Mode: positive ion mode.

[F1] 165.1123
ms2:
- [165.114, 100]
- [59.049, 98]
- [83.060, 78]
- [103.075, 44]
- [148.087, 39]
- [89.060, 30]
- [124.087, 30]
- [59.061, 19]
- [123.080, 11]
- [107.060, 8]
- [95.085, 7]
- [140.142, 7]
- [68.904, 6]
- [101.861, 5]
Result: Ion formula C7H17O4+; adduct and structure open. tR 17.0 min.

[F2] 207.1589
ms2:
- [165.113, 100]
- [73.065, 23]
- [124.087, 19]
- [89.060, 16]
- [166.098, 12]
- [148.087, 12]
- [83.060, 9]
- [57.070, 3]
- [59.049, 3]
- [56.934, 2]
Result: Ion C10H23O4+, likely [M+H]+ of C10H22O4; structure open. tR 16.8 min.

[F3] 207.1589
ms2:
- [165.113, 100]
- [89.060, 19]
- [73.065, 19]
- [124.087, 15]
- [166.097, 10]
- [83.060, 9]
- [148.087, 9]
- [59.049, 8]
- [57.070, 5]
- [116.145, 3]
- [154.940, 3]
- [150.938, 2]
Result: Ion C10H23O4+, likely [M+H]+ of C10H22O4; structure open. tR 17.0 min.

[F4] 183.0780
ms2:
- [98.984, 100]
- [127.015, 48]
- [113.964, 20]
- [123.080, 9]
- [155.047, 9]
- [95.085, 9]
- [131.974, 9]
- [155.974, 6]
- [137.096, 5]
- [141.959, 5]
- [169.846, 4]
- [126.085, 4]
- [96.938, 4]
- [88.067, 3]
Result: [M+H]+ of C6H15O4P; probably Triethyl phosphate, CCOP(=O)(OCC)OCC or a near isomer. tR 17.0 min.
Peak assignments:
- 98.984: H4O4P+ (loss of C6H12)
- 127.015: C2H8O4P+ (loss of C4H8)
- 155.047: C4H12O4P+ (loss of C2H4)
Candidates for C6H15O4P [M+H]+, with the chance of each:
- Triethyl phosphate, CCOP(=O)(OCC)OCC, p=0.48
- not listed, p=0.52

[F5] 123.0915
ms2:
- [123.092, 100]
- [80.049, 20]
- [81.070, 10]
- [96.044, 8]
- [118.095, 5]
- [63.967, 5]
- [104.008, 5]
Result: By mass alone: 81.070 C6H9+, 80.049 C5H6N+. tR 17.0 min.

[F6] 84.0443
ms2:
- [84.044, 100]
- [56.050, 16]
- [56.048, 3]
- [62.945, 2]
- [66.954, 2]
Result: Ion C4H6NO+, likely [M+H]+ of C4H5NO; structure open. tR 16.8 min.
Peak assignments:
- 56.050: C3H6N+ (loss of CO)
- 84.044: precursor
Candidates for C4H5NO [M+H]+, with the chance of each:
- allyl isocyanate, C=CCN=C=O, p=0.14
- 3-ethenylaziridin-2-one, C=CC1NC1=O, p=0.04
- 3-methylideneazetidin-2-one, C=C1CNC1=O, p=0.03
- not listed, p=0.79

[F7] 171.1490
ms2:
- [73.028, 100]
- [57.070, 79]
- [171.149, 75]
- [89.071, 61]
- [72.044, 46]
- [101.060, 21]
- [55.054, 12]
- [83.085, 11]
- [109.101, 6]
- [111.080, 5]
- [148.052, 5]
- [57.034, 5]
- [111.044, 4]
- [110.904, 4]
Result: Ion formula C9H19N2O+; adduct and structure open. tR 16.9 min.
Peak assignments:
- 55.054: C4H7+
- 57.034: C3H5O+
- 57.070: C4H9+
- 72.044: C3H6NO+ (loss of C6H13N)
- 83.085: C6H11+ (loss of C3H8N2O)
- 89.071: C3H9N2O+ (loss of C6H10)
- 109.101: C8H13+ (loss of CH6N2O)
- 111.080: C7H11O+ (loss of C2H8N2)
- 171.149: precursor

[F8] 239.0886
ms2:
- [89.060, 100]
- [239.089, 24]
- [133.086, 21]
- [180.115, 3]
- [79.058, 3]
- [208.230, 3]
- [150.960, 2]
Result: By mass alone: 133.086 C6H13O3+, 89.060 C4H9O2+. Possible markers: 133.086 (polyethylene glycol unit), 89.060 (polyethylene glycol unit). tR 16.9 min.

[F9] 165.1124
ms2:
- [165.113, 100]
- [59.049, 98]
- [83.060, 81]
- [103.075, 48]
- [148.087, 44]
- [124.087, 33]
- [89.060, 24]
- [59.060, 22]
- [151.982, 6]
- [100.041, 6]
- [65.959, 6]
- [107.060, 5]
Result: Ion formula C7H17O4+; adduct and structure open. tR 16.8 min.

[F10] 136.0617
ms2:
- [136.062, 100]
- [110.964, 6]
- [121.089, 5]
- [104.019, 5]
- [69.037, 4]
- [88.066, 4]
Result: Tentative composition C5H6N5+. tR 16.9 min.

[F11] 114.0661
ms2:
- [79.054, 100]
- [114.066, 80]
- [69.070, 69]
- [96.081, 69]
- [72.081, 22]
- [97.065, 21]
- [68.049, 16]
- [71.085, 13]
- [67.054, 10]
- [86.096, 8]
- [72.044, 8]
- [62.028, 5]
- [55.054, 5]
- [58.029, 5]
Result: Ion formula C4H8N3O+; adduct and structure open. tR 16.9 min.

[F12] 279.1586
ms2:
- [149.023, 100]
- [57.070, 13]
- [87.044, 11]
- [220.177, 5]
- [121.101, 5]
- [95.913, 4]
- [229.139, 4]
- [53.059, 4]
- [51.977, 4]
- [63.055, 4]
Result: Ion C16H23O4+, likely [M+H]+ of C16H22O4; structure open. tR 16.9 min.
Peak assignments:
- 57.070: C4H9+
- 87.044: C4H7O2+
- 121.101: C9H13+
- 149.023: C8H5O3+
Candidates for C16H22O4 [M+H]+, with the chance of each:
- Dibutyl phthalate, CCCCOC(=O)c1ccccc1C(=O)OCCCC, p=0.30
- Diisobutyl phthalate, CC(C)COC(=O)c1ccccc1C(=O)OCC(C)C, p=0.07
- not listed, p=0.63

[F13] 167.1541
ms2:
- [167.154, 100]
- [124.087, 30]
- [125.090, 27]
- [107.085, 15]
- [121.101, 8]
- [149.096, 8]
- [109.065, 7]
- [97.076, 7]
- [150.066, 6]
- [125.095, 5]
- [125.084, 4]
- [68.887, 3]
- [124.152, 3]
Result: Tentative composition C10H19N2+. This spectrum alone may not be enough to confirm it. tR 17.0 min.

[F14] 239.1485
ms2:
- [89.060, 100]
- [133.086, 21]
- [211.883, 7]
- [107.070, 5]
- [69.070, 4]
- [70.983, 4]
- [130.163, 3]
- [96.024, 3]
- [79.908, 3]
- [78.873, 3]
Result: [M+H]+ of C10H22O6; probably pentaethylene glycol, OCCOCCOCCOCCOCCO or a near isomer. tR 16.9 min.
Peak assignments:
- 69.070: C5H9+
- 89.060: C4H9O2+
- 107.070: C4H11O3+
- 133.086: C6H13O3+
Candidates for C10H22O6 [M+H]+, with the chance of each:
- pentaethylene glycol, OCCOCCOCCOCCOCCO, p=0.43
- not listed, p=0.57

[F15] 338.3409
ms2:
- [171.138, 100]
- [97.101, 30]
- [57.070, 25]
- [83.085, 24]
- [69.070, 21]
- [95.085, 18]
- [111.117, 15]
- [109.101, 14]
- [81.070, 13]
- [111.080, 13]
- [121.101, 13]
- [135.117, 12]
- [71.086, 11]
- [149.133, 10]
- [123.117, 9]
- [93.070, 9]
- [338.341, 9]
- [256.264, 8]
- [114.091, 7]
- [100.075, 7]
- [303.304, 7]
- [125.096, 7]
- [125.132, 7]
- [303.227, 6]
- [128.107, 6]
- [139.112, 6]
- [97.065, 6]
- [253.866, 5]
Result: Ion formula C22H44NO+; adduct and structure open. tR 16.9 min.
Peak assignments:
- 57.070: C4H9+
- 69.070: C5H9+
- 71.086: C5H11+
- 81.070: C6H9+
- 83.085: C6H11+
- 93.070: C7H9+
- 95.085: C7H11+
- 97.065: C6H9O+
- 97.101: C7H13+
- 100.075: C5H10NO+
- 109.101: C8H13+
- 111.080: C7H11O+
- 111.117: C8H15+
- 114.091: C6H12NO+
- 121.101: C9H13+
- 123.117: C9H15+
- 125.096: C8H13O+
- 125.132: C9H17+
- 128.107: C7H14NO+
- 135.117: C10H15+
- 139.112: C9H15O+
- 149.133: C11H17+
- 256.264: C16H34NO+ (loss of C6H10)
- 303.304: C22H39+ (loss of H2O + NH3)
- 338.341: precursor

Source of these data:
Organism: Komagataella phaffii
Instrument: Q Exactive HF
Method: HILIC BEH Amide, positive mode, Q Exactive HF, ddMS2
Title: Komagataella phaffii metabolites BEH Amide 10mM HCOONH4 17min
Keywords: yeast, HILIC, metabolites
Repository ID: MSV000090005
